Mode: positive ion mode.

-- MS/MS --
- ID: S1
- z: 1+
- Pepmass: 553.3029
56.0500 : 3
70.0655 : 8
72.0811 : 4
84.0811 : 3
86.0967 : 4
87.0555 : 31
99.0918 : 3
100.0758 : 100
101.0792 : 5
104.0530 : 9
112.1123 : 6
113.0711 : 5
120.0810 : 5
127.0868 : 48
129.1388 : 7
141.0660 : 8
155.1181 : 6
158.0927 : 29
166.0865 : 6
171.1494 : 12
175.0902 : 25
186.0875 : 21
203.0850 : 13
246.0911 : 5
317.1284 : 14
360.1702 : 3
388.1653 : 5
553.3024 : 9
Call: Tentative composition C30H41N4O6+. Elutes at 146 s.
Peak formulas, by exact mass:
- m/z 553.3024 precursor
- m/z 317.1284 C20H17N2O2+
- m/z 246.0911 C17H12NO+
- m/z 203.0850 C16H11+
- m/z 186.0875 C7H12N3O3+
- m/z 171.1494 C9H19N2O+
- m/z 166.0865 C9H12NO2+
- m/z 158.0927 C6H12N3O2+
- m/z 155.1181 C8H15N2O+
- m/z 141.0660 C6H9N2O2+
- m/z 129.1388 C7H17N2+
- m/z 127.0868 C6H11N2O+
- m/z 120.0810 C8H10N+
- m/z 113.0711 C5H9N2O+
- m/z 112.1123 C7H14N+
- m/z 100.0758 C5H10NO+
- m/z 87.0555 C3H7N2O+
- m/z 72.0811 C4H10N+
- m/z 70.0655 C4H8N+

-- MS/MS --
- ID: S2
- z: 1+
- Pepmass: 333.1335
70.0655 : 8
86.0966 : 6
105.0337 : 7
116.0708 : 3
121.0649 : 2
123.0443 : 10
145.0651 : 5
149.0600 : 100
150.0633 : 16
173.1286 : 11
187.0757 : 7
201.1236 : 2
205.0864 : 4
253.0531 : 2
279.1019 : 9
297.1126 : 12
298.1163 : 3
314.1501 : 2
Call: Tentative composition C18H21O6+. Elutes at 149 s.
Peak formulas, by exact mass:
- m/z 297.1126 C18H17O4+
- m/z 279.1019 C18H15O3+
- m/z 187.0757 C12H11O2+
- m/z 149.0600 C9H9O2+
- m/z 145.0651 C10H9O+
- m/z 123.0443 C7H7O2+
- m/z 105.0337 C7H5O+

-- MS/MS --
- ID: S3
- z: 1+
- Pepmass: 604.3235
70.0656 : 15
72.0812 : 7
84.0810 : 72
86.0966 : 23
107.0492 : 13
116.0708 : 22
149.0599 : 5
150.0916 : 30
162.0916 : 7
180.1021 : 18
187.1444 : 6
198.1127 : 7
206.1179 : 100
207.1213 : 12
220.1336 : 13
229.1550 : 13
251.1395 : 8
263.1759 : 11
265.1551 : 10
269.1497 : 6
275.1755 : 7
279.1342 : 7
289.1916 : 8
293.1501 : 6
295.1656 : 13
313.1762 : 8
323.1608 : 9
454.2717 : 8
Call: By mass alone: 150.0916 C9H12NO+, 116.0708 C5H10NO2+, 107.0492 C7H7O+, 86.0966 C5H12N+, 84.0810 C5H10N+, 72.0812 C4H10N+, 70.0656 C4H8N+. Possible markers: 86.0966 (leucine or isoleucine immonium), 84.0810 (lysine or pipecolate immonium). Formula candidates: C31H46N3O9+ (100% of fragment height). Elutes at 149 s.

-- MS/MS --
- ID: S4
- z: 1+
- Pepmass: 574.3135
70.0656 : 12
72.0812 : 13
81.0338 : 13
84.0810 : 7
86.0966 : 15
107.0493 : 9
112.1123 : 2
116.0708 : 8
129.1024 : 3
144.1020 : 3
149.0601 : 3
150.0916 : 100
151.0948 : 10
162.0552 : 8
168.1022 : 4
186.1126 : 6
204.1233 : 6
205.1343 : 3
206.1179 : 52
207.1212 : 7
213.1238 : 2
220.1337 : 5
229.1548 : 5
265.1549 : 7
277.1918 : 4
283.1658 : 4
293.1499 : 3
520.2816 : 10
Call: By mass alone: 150.0916 C9H12NO+, 116.0708 C5H10NO2+, 107.0493 C7H7O+, 86.0966 C5H12N+, 84.0810 C5H10N+, 81.0338 C5H5O+, 72.0812 C4H10N+, 70.0656 C4H8N+. Possible markers: 86.0966 (leucine or isoleucine immonium). Formula candidates: C30H44N3O8+ (100% of fragment height). Elutes at 151 s.

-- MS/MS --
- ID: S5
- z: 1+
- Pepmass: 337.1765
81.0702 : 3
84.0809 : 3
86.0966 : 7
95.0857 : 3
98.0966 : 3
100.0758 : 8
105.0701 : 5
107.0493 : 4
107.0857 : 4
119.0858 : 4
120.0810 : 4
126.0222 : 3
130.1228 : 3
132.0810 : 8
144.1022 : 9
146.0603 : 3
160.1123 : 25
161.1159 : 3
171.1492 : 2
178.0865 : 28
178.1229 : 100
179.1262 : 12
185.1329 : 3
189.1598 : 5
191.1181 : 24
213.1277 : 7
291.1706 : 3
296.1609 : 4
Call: Ion C17H25N2O5+, likely [M+H]+ of C17H24N2O5; structure open. Elutes at 147 s.
Peak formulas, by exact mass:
- m/z 213.1277 C15H17O+
- m/z 191.1181 C11H15N2O+
- m/z 189.1598 C9H21N2O2+
- m/z 178.1229 C11H16NO+
- m/z 178.0865 C10H12NO2+
- m/z 160.1123 C11H14N+
- m/z 144.1022 C7H14NO2+
- m/z 132.0810 C9H10N+
- m/z 119.0858 C9H11+
- m/z 105.0701 C8H9+
- m/z 100.0758 C5H10NO+
- m/z 86.0966 C5H12N+

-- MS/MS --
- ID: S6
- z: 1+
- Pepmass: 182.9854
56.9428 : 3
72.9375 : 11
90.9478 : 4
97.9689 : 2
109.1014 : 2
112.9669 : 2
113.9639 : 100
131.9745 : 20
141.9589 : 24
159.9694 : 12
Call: Reads as inorganic or metal-containing ion. Elutes at 151 s.

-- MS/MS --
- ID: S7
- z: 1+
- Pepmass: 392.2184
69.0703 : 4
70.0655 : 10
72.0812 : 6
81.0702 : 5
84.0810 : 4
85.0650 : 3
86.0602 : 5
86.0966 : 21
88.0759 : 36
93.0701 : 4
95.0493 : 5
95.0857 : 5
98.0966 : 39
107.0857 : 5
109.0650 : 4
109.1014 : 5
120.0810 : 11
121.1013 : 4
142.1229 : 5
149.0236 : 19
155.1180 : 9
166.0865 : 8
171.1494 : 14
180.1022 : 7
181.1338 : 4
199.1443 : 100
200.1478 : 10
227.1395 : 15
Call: Tentative composition C20H30N3O5+. Elutes at 152 s.
Peak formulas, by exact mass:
- m/z 227.1395 C11H19N2O3+
- m/z 199.1443 C10H19N2O2+
- m/z 180.1022 C10H14NO2+
- m/z 171.1494 C9H19N2O+
- m/z 166.0865 C9H12NO2+
- m/z 155.1180 C8H15N2O+
- m/z 149.0236 C8H5O3+
- m/z 142.1229 C8H16NO+
- m/z 120.0810 C8H10N+
- m/z 109.1014 C8H13+
- m/z 109.0650 C7H9O+
- m/z 107.0857 C8H11+
- m/z 98.0966 C6H12N+
- m/z 95.0857 C7H11+
- m/z 95.0493 C6H7O+
- m/z 88.0759 C4H10NO+
- m/z 86.0966 C5H12N+
- m/z 86.0602 C4H8NO+
- m/z 84.0810 C5H10N+
- m/z 81.0702 C6H9+
- m/z 72.0812 C4H10N+
- m/z 70.0655 C4H8N+
- m/z 69.0703 C5H9+

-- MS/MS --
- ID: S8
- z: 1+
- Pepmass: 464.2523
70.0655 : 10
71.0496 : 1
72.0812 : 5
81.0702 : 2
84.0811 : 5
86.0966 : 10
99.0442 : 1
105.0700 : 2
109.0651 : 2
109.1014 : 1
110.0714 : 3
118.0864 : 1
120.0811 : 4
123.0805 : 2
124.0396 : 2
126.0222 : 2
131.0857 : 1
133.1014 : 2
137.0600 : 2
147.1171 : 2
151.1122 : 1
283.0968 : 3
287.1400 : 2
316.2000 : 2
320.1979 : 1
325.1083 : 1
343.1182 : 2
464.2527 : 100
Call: By mass alone: 151.1122 C10H15O+, 147.1171 C11H15+, 137.0600 C8H9O2+, 133.1014 C10H13+, 131.0857 C10H11+, 124.0396 C6H6NO2+, 123.0805 C8H11O+, 120.0811 C8H10N+, 118.0864 C5H12NO2+, 110.0714 C5H8N3+, 109.1014 C8H13+, 109.0651 C7H9O+, 105.0700 C8H9+, 99.0442 C5H7O2+, 86.0966 C5H12N+, 84.0811 C5H10N+, 81.0702 C6H9+, 72.0812 C4H10N+, 71.0496 C4H7O+, 70.0655 C4H8N+. Possible markers: 120.0811 (phenylalanine immonium), 110.0714 (histidine immonium), 86.0966 (leucine or isoleucine immonium). Formula candidates: C25H35N3NaO4+ (92% of fragment height). Elutes at 150 s.

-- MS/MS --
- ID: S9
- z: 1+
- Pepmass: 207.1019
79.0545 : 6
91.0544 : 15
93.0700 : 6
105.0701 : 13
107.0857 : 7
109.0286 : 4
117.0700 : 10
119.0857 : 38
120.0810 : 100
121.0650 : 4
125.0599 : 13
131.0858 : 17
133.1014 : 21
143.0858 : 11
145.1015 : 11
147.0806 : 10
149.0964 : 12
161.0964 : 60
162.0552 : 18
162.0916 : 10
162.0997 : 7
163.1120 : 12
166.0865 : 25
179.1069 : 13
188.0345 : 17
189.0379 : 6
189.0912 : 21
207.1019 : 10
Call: Losses from the precursor: H2O to 189.0912, CO to 179.1069, CH2O2 to 161.0964, C2H2O3 to 133.1014. By mass alone: 163.1120 C11H15O+, 149.0964 C10H13O+, 145.1015 C11H13+, 143.0858 C11H11+, 133.1014 C10H13+, 131.0858 C10H11+, 125.0599 C7H9O2+, 119.0857 C9H11+, 117.0700 C9H9+, 107.0857 C8H11+, 105.0701 C8H9+, 93.0700 C7H9+, 91.0544 C7H7+, 79.0545 C6H7+. Elutes at 152 s.

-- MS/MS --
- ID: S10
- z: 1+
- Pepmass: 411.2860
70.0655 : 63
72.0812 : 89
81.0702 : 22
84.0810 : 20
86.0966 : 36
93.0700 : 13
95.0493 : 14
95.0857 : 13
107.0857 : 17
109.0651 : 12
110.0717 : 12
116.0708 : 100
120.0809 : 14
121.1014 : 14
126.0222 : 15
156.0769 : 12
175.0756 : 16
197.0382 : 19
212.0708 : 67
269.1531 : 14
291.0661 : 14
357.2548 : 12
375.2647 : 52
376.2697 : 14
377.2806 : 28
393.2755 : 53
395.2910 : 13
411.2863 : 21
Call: Ion C22H39N2O5+, likely [M+H]+ of C22H38N2O5; structure open. Elutes at 152 s.
Peak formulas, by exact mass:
- m/z 411.2863 precursor
- m/z 393.2755 C22H37N2O4+
- m/z 375.2647 C22H35N2O3+
- m/z 357.2548 C22H33N2O2+
- m/z 212.0708 C13H10NO2+
- m/z 175.0756 C11H11O2+
- m/z 120.0809 C8H10N+
- m/z 116.0708 C5H10NO2+
- m/z 109.0651 C7H9O+
- m/z 107.0857 C8H11+
- m/z 95.0857 C7H11+
- m/z 95.0493 C6H7O+
- m/z 93.0700 C7H9+
- m/z 86.0966 C5H12N+
- m/z 84.0810 C5H10N+
- m/z 81.0702 C6H9+
- m/z 72.0812 C4H10N+
- m/z 70.0655 C4H8N+

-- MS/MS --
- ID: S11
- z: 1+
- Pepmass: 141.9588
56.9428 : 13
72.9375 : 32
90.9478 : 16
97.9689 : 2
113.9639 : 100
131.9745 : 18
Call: Reads as inorganic or metal-containing ion. Elutes at 148 s.

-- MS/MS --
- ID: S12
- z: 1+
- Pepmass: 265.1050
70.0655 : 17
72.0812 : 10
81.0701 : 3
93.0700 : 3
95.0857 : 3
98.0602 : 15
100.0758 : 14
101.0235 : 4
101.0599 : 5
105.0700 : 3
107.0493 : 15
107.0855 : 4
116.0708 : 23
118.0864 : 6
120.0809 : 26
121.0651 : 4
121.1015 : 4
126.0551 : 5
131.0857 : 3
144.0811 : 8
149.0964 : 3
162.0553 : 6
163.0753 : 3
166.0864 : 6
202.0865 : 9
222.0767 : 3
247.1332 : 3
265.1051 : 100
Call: By mass alone: 149.0964 C10H13O+, 144.0811 C10H10N+, 126.0551 C6H8NO2+, 121.0651 C8H9O+, 120.0809 C8H10N+, 118.0864 C5H12NO2+, 116.0708 C5H10NO2+, 107.0855 C8H11+, 107.0493 C7H7O+, 105.0700 C8H9+, 101.0599 C5H9O2+, 101.0235 C4H5O3+, 100.0758 C5H10NO+, 98.0602 C5H8NO+, 95.0857 C7H11+, 93.0700 C7H9+, 81.0701 C6H9+, 72.0812 C4H10N+, 70.0655 C4H8N+. Possible markers: 120.0809 (phenylalanine immonium), 70.0655 (proline immonium). Elutes at 154 s.

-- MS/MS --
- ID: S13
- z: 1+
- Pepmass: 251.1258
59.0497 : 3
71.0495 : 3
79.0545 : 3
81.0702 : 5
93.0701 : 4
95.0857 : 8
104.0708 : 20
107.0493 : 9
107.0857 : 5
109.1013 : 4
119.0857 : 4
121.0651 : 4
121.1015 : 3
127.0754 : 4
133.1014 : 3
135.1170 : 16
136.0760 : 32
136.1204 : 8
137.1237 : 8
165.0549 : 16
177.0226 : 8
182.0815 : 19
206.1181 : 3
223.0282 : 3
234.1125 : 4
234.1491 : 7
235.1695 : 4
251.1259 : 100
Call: Ion C12H20NaO4+, likely [M+Na]+ of C12H20O4; structure open. Elutes at 146 s.

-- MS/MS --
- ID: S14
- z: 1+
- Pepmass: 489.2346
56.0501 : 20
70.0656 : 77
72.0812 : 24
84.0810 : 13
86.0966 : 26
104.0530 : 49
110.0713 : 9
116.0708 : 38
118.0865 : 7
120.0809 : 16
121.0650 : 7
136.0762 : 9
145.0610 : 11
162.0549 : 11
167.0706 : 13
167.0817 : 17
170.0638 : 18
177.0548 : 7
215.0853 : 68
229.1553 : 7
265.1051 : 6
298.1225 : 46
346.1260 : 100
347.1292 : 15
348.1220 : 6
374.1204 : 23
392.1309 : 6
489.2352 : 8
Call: By mass alone: 167.0817 C8H11N2O2+, 167.0706 C9H11O3+, 145.0610 C5H9N2O3+, 136.0762 C8H10NO+, 121.0650 C8H9O+, 120.0809 C8H10N+, 118.0865 C5H12NO2+, 116.0708 C5H10NO2+, 110.0713 C5H8N3+, 86.0966 C5H12N+, 84.0810 C5H10N+, 72.0812 C4H10N+, 70.0656 C4H8N+, 56.0501 C3H6N+. Possible markers: 120.0809 (phenylalanine immonium), 86.0966 (leucine or isoleucine immonium), 70.0656 (proline immonium). Elutes at 153 s.

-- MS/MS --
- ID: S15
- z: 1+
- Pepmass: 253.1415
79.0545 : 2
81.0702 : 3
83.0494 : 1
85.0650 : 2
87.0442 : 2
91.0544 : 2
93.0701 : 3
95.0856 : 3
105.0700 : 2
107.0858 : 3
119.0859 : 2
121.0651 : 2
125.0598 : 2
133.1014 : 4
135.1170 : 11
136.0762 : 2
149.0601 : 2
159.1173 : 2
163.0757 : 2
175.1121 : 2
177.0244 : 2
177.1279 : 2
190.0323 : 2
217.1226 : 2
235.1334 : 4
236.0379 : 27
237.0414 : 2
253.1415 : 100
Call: Tentative composition C12H22NaO4+. Elutes at 147 s.

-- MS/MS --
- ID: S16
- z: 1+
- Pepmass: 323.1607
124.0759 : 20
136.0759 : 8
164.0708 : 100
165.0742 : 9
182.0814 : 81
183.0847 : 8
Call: Tentative composition C16H23N2O5+. Elutes at 154 s.
Peak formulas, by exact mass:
- m/z 182.0814 C9H12NO3+
- m/z 164.0708 C9H10NO2+
- m/z 136.0759 C8H10NO+
- m/z 124.0759 C7H10NO+

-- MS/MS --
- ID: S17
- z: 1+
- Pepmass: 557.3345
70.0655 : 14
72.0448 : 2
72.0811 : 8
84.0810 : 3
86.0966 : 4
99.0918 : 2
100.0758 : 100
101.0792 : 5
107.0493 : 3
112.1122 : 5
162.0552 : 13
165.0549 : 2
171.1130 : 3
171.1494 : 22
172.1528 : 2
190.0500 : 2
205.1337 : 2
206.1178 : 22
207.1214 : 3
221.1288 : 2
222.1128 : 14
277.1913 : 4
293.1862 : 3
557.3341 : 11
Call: Tentative composition C30H45N4O6+. Class: Phenols. Elutes at 146 s.
Peak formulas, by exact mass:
- m/z 557.3341 precursor
- m/z 277.1913 C16H25N2O2+
- m/z 222.1128 C12H16NO3+
- m/z 206.1178 C12H16NO2+
- m/z 171.1494 C9H19N2O+
- m/z 162.0552 C9H8NO2+
- m/z 112.1122 C7H14N+
- m/z 100.0758 C5H10NO+
- m/z 86.0966 C5H12N+
- m/z 72.0811 C4H10N+
- m/z 70.0655 C4H8N+

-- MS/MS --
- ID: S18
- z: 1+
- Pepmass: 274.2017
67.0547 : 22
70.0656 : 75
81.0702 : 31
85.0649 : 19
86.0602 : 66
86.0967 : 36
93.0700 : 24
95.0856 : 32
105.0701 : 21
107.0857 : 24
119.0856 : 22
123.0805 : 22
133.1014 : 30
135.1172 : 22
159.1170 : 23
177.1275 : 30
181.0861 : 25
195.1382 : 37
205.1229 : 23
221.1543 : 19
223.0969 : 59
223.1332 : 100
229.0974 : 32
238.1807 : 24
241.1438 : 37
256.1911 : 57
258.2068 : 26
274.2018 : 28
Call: Tentative composition C14H28NO4+. Elutes at 147 s.
Peak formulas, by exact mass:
- m/z 274.2018 precursor
- m/z 256.1911 C14H26NO3+
- m/z 238.1807 C14H24NO2+
- m/z 221.1543 C14H21O2+
- m/z 195.1382 C12H19O2+
- m/z 177.1275 C12H17O+
- m/z 159.1170 C12H15+
- m/z 135.1172 C10H15+
- m/z 133.1014 C10H13+
- m/z 123.0805 C8H11O+
- m/z 119.0856 C9H11+
- m/z 107.0857 C8H11+
- m/z 105.0701 C8H9+
- m/z 95.0856 C7H11+
- m/z 93.0700 C7H9+
- m/z 86.0967 C5H12N+
- m/z 86.0602 C4H8NO+
- m/z 85.0649 C5H9O+
- m/z 81.0702 C6H9+
- m/z 70.0656 C4H8N+
- m/z 67.0547 C5H7+

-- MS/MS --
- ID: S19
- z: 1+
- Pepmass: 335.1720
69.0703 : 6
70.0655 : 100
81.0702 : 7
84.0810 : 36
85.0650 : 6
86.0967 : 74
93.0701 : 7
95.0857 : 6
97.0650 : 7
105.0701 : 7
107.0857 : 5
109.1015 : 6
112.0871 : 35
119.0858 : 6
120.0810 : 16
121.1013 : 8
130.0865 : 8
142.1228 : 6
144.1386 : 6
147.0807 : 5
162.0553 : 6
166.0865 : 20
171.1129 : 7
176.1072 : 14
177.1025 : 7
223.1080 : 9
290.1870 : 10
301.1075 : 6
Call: Formula candidates: C16H23N4O4+ (96% of fragment height). If right, neutral C16H22N4O4, [M+H]+. If C16H23N4O4+: main product ions: 223.1080 C11H15N2O3+, 177.1025 C10H13N2O+, 176.1072 C11H14NO+, 171.1129 C8H15N2O2+, 166.0865 C9H12NO2+, 162.0553 C9H8NO2+, 147.0807 C10H11O+, 144.1386 C8H18NO+, 142.1228 C8H16NO+, 130.0865 C6H12NO2+, 120.0810 C8H10N+, 119.0858 C9H11+, 112.0871 C5H10N3+, 109.1015 C8H13+, 107.0857 C8H11+, 105.0701 C8H9+, 97.0650 C6H9O+, 95.0857 C7H11+, 93.0701 C7H9+, 86.0967 C5H12N+, 85.0650 C5H9O+, 84.0810 C5H10N+, 81.0702 C6H9+, 70.0655 C4H8N+, 69.0703 C5H9+. Elutes at 153 s.

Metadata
Sample origin: Mus musculus
Mass spectrometer: Q Exactive
Study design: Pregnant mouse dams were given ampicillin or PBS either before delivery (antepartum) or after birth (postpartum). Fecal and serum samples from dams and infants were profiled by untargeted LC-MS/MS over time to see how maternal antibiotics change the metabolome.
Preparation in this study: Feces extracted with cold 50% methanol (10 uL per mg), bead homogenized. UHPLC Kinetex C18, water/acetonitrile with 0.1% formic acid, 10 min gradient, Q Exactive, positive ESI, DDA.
Sample: material: feces; method: C18 positive mode DDA Q Exactive
Data set: Maternal Infant Mouse Antibiotics
Repository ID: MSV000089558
